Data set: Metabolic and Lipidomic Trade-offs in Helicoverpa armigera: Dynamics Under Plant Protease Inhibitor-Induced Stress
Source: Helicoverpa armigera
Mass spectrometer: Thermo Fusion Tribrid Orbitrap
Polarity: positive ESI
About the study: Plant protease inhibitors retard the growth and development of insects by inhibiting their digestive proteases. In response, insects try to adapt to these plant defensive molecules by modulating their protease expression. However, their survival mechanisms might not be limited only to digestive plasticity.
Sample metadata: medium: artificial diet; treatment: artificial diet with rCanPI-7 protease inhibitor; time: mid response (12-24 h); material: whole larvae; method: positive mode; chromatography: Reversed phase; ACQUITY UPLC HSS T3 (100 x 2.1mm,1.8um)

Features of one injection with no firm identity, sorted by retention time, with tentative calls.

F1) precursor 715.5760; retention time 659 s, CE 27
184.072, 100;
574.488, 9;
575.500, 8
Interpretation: Probably SM 35:2;O2, C40H79N2O6P, as [M+H]+.
Peak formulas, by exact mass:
  184.072 C5H15NO4P+

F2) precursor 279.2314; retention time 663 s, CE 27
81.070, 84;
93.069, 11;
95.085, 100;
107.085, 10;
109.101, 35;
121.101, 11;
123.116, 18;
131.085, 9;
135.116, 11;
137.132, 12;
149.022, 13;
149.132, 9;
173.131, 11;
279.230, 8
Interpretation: Probably FA 18:3, C18H30O2, as [M+H]+.
Peak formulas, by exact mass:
  81.070 C6H9+
  93.069 C7H9+
  95.085 C7H11+
  107.085 C8H11+
  109.101 C8H13+
  121.101 C9H13+
  123.116 C9H15+
  131.085 C10H11+
  135.116 C10H15+
  137.132 C10H17+
  149.132 C11H17+
  279.230 C18H31O2+ precursor

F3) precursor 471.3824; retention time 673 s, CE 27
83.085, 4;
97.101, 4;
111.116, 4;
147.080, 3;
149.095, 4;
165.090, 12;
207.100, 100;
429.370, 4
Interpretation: C31H51O3+; most likely C31H50O3 as [M+H]+. No structure assigned. Class: Prenol lipids.
Structure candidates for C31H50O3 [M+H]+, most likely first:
  CCCCCCCCCCCCCC=CCC1(C)CCc2c(C)c(OC(C)=O)c(C)c(C)c2O1, p=0.10
  CC(=O)Oc1c(C)c(C)c2c(c1C)CCC(C)(C=CCC(C)CCCC(C)CCCC(C)C)O2 (in silico), p=0.08
  other, p=0.82
Peak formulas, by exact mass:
  97.101 C7H13+
  149.095 C10H13O+
  165.090 C10H13O2+
  207.100 C12H15O3+
  429.370 C29H49O2+ loss of C2H2O

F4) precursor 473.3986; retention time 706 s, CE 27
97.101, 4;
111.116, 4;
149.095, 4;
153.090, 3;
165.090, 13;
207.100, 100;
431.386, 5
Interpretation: [M+H]+ of C31H52O3; probably alpha-TOCHOPHERYL ACETATE, CC(=O)Oc1c(C)c(C)c2c(c1C)CCC(C)(CCCC(C)CCCC(C)CCCC(C)C)O2 or a near isomer. Class: Prenol lipids.
Structure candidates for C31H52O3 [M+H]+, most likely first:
  alpha-TOCHOPHERYL ACETATE, CC(=O)Oc1c(C)c(C)c2c(c1C)CCC(C)(CCCC(C)CCCC(C)CCCC(C)C)O2, p=0.70
  other, p=0.30
Peak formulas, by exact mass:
  97.101 C7H13+
  149.095 C10H13O+
  165.090 C10H13O2+
  207.100 C12H15O3+
  431.386 C29H51O2+ loss of C2H2O

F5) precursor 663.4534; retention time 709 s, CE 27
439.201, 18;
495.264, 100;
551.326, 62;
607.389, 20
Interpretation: [M+H]+ of C42H63O4P, probably Tris(2,4-di-tert-butylphenyl)phosphate, CC(C)(C)c1ccc(OP(=O)(Oc2ccc(C(C)(C)C)cc2C(C)(C)C)Oc2ccc(C(C)(C)C)cc2C(C)(C)C)c(C(C)(C)C)c1. A better scan would help confirm this.
Structure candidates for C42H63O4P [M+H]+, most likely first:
  Tris(2,4-di-tert-butylphenyl)phosphate, CC(C)(C)c1ccc(OP(=O)(Oc2ccc(C(C)(C)C)cc2C(C)(C)C)Oc2ccc(C(C)(C)C)cc2C(C)(C)C)c(C(C)(C)C)c1, p=0.74
  tris(3,5-ditert-butylphenyl) phosphate, CC(C)(C)c1cc(OP(=O)(Oc2cc(C(C)(C)C)cc(C(C)(C)C)c2)Oc2cc(C(C)(C)C)cc(C(C)(C)C)c2)cc(C(C)(C)C)c1, p=0.04
  other, p=0.22
Peak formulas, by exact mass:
  439.201 C26H32O4P+
  495.264 C30H40O4P+
  551.326 C34H48O4P+
  607.389 C38H56O4P+ loss of C4H8

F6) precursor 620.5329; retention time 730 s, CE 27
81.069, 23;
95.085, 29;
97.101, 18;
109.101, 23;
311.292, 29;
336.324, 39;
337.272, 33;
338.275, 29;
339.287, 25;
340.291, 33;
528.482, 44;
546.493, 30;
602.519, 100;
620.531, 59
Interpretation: Ion formula probably C39H71O5+.

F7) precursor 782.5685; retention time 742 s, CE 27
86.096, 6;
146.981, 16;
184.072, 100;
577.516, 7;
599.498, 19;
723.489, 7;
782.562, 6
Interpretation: Ion formula probably C42H82NNaO8P+. Class: Glycerophospholipids.
Peak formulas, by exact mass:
  86.096 C5H12N+
  146.981 C2H5NaO4P+
  723.489 C39H73NaO8P+ loss of C3H9N
  782.562 C42H82NNaO8P+ precursor

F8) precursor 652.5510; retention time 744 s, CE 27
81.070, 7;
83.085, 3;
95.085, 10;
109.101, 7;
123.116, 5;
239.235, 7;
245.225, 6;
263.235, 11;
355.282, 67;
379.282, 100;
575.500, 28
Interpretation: Ion formula probably C39H74NO6+.
Peak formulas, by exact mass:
  81.070 C6H9+
  95.085 C7H11+
  109.101 C8H13+
  123.116 C9H15+
  239.235 C16H31O+
  245.225 C18H29+
  263.235 C18H31O+
  355.282 C21H39O4+
  379.282 C23H39O4+
  575.500 C37H67O4+ loss of C2H7NO2

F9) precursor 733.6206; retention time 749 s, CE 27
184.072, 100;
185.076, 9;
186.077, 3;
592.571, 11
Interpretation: C41H86N2O6P+; most likely C41H85N2O6P as [M+H]+. No structure assigned. Class: Sphingolipids. A better scan would help confirm this.
Peak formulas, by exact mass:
  184.072 C5H15NO4P+

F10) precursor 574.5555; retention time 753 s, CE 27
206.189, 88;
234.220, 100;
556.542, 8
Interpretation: Probably Cer 38:2;O2, C38H73NO3, as [M+H-H2O]+.
Peak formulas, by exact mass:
  206.189 C14H24N+
  234.220 C16H28N+
  556.542 C38H70NO+ loss of H2O

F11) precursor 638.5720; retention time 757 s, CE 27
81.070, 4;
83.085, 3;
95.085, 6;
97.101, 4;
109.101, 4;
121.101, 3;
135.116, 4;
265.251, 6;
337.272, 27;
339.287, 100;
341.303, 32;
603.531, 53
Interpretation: Ion formula probably C39H76NO5+.
Peak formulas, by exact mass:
  81.070 C6H9+
  95.085 C7H11+
  109.101 C8H13+
  135.116 C10H15+
  265.251 C18H33O+
  337.272 C21H37O3+
  339.287 C21H39O3+
  341.303 C21H41O3+
  603.531 C39H71O4+ loss of H2O + NH3

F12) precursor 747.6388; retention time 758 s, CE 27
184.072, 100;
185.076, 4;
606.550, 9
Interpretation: C42H88N2O6P+; most likely C42H87N2O6P as [M+H]+. No structure assigned. Class: Sphingolipids. A better scan would help confirm this.
Peak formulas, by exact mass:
  184.072 C5H15NO4P+
  606.550 C35H77NO4P+

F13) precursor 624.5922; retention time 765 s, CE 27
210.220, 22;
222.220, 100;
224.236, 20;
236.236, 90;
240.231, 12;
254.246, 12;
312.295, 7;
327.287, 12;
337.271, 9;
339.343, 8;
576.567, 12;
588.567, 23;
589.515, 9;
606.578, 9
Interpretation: Probably Cer 39:1;O3, C39H77NO4, as [M+H]+.
Peak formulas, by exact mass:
  210.220 C14H28N+
  222.220 C15H28N+
  224.236 C15H30N+
  236.236 C16H30N+
  240.231 C15H30NO+
  254.246 C16H32NO+
  327.287 C20H39O3+
  337.271 C21H37O3+
  576.567 C38H74NO2+ loss of CH4O2
  588.567 C39H74NO2+ loss of 2 H2O
  606.578 C39H76NO3+ loss of H2O

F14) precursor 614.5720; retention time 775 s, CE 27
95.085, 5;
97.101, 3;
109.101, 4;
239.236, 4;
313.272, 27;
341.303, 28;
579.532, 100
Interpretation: Ion formula probably C37H76NO5+.
Peak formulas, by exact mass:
  95.085 C7H11+
  239.236 C16H31O+
  313.272 C19H37O3+
  341.303 C21H41O3+
  579.532 C37H71O4+ loss of H2O + NH3

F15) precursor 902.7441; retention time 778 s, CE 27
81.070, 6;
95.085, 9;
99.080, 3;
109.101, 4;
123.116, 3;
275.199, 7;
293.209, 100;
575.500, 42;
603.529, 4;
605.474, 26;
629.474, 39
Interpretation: Ion formula probably C55H100NO8+.
Peak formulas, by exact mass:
  81.070 C6H9+
  95.085 C7H11+
  109.101 C8H13+
  275.199 C18H27O2+
  293.209 C18H29O3+
  575.500 C37H67O4+
  603.529 C39H71O4+
  605.474 C37H65O6+
  629.474 C39H65O6+

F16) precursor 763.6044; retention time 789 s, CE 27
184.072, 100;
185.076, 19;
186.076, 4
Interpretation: Ion formula probably C43H85N2NaO5P+. This ion alone may not settle the call.

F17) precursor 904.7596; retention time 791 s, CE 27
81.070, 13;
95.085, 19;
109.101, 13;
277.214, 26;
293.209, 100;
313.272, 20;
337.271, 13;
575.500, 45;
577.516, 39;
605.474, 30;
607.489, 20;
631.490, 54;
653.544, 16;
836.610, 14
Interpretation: Ion formula probably C55H102NO8+.
Peak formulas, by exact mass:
  81.070 C6H9+
  95.085 C7H11+
  109.101 C8H13+
  277.214 C18H29O2+
  293.209 C18H29O3+
  313.272 C19H37O3+
  337.271 C21H37O3+
  575.500 C37H67O4+
  577.516 C37H69O4+
  605.474 C37H65O6+
  607.489 C37H67O6+
  631.490 C39H67O6+

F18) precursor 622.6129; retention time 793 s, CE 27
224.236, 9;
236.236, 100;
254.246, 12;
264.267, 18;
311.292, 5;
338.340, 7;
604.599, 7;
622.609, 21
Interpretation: Probably Cer 40:1;O2, C40H79NO3, as [M+H]+.
Peak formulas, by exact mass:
  224.236 C15H30N+
  236.236 C16H30N+
  254.246 C16H32NO+
  264.267 C18H34N+
  311.292 C20H39O2+
  338.340 C22H44NO+
  604.599 C40H78NO2+ loss of H2O
  622.609 C40H80NO3+ precursor

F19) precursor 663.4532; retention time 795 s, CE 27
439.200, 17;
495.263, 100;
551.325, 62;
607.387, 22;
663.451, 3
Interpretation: [M+H]+ of C42H63O4P, probably Tris(2,4-di-tert-butylphenyl)phosphate, CC(C)(C)c1ccc(OP(=O)(Oc2ccc(C(C)(C)C)cc2C(C)(C)C)Oc2ccc(C(C)(C)C)cc2C(C)(C)C)c(C(C)(C)C)c1. A better scan would help confirm this.
Structure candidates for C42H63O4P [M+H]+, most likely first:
  Tris(2,4-di-tert-butylphenyl)phosphate, CC(C)(C)c1ccc(OP(=O)(Oc2ccc(C(C)(C)C)cc2C(C)(C)C)Oc2ccc(C(C)(C)C)cc2C(C)(C)C)c(C(C)(C)C)c1, p=0.74
  tris(3,5-ditert-butylphenyl) phosphate, CC(C)(C)c1cc(OP(=O)(Oc2cc(C(C)(C)C)cc(C(C)(C)C)c2)Oc2cc(C(C)(C)C)cc(C(C)(C)C)c2)cc(C(C)(C)C)c1, p=0.04
  other, p=0.22
Peak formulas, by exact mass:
  439.200 C26H32O4P+
  495.263 C30H40O4P+
  551.325 C34H48O4P+
  607.387 C38H56O4P+ loss of C4H8
  663.451 C42H64O4P+ precursor

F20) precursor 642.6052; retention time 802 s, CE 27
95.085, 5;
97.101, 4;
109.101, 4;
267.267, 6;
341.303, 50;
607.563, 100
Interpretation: Ion formula probably C39H80NO5+.
Peak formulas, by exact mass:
  95.085 C7H11+
  97.101 C7H13+
  267.267 C18H35O+
  341.303 C21H41O3+
  607.563 C39H75O4+ loss of H2O + NH3

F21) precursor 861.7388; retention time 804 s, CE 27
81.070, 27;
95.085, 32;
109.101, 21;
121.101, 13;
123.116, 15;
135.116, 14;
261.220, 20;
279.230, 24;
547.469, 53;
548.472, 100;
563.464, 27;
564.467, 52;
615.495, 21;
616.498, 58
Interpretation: Ion formula probably C57H97O5+. This ion alone may not settle the call.
Peak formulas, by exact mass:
  81.070 C6H9+
  95.085 C7H11+
  109.101 C8H13+
  121.101 C9H13+
  123.116 C9H15+
  135.116 C10H15+
  261.220 C18H29O+
  279.230 C18H31O2+
  547.469 C35H63O4+
  563.464 C35H63O5+
  615.495 C39H67O5+

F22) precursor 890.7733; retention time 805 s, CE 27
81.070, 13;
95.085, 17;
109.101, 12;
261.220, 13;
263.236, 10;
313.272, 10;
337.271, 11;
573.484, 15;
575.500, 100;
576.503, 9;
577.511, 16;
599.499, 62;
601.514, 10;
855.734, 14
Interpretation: Ion formula probably C55H102NO7+.

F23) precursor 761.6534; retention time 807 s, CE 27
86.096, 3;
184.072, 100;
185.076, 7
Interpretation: C43H90N2O6P+; most likely C43H89N2O6P as [M+H]+. No structure assigned. A better scan would help confirm this.
Peak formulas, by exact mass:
  184.072 C5H15NO4P+

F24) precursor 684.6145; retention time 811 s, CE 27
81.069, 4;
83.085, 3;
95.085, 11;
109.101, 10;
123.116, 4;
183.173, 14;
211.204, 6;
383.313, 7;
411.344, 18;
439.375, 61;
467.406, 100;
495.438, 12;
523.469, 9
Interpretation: C41H82NO6+; most likely C41H78O6 as [M+NH4]+. No structure assigned. Class: Glycerolipids. A better scan would help confirm this.
Peak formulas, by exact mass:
  95.085 C7H11+
  109.101 C8H13+
  123.116 C9H15+
  183.173 C12H23O+
  211.204 C14H27O+
  383.313 C23H43O4+
  411.344 C25H47O4+
  439.375 C27H51O4+
  467.406 C29H55O4+
  495.438 C31H59O4+
  523.469 C33H63O4+

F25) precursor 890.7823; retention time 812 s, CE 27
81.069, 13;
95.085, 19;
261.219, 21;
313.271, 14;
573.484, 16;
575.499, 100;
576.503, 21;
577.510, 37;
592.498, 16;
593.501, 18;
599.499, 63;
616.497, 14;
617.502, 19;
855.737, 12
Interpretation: Ion formula probably C55H104NO7+.
Peak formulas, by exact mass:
  81.069 C6H9+
  95.085 C7H11+
  261.219 C18H29O+
  313.271 C19H37O3+
  573.484 C37H65O4+
  575.499 C37H67O4+
  577.510 C37H69O4+
  855.737 C55H99O6+ loss of H2O + NH3

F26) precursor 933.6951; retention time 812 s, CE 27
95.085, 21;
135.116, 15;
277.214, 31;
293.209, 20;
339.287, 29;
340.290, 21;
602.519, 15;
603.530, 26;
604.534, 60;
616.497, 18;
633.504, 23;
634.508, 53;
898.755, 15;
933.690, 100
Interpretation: Ion formula probably C57H98KO7+.
Peak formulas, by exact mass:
  95.085 C7H11+
  135.116 C10H15+
  277.214 C18H29O2+
  293.209 C18H29O3+
  339.287 C21H39O3+
  933.690 C57H98KO7+ precursor

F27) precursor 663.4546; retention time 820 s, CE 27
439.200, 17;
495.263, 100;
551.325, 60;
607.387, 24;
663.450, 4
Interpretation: [M+H]+ of C42H63O4P; probably Tris(2,4-di-tert-butylphenyl)phosphate, CC(C)(C)c1ccc(OP(=O)(Oc2ccc(C(C)(C)C)cc2C(C)(C)C)Oc2ccc(C(C)(C)C)cc2C(C)(C)C)c(C(C)(C)C)c1 or a near isomer. Class: Organic phosphoric acids and derivatives.
Structure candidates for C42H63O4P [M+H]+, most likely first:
  Tris(2,4-di-tert-butylphenyl)phosphate, CC(C)(C)c1ccc(OP(=O)(Oc2ccc(C(C)(C)C)cc2C(C)(C)C)Oc2ccc(C(C)(C)C)cc2C(C)(C)C)c(C(C)(C)C)c1, p=0.40
  tris(3,5-ditert-butylphenyl) phosphate, CC(C)(C)c1cc(OP(=O)(Oc2cc(C(C)(C)C)cc(C(C)(C)C)c2)Oc2cc(C(C)(C)C)cc(C(C)(C)C)c2)cc(C(C)(C)C)c1, p=0.04
  other, p=0.56
Peak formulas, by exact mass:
  439.200 C26H32O4P+
  495.263 C30H40O4P+
  551.325 C34H48O4P+
  607.387 C38H56O4P+ loss of C4H8
  663.450 C42H64O4P+ precursor

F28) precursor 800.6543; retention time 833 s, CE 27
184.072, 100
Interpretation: Probably PC O-38:2, C46H90NO7P, as [M+H]+.
Peak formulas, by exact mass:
  184.072 C5H15NO4P+

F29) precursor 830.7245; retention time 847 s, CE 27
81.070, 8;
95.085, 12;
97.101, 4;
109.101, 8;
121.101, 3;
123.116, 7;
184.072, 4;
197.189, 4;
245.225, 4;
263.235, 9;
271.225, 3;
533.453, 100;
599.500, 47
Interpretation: Ion formula probably C52H96NO6+.
Peak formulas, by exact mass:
  81.070 C6H9+
  95.085 C7H11+
  109.101 C8H13+
  123.116 C9H15+
  263.235 C18H31O+
  533.453 C34H61O4+
  599.500 C39H67O4+
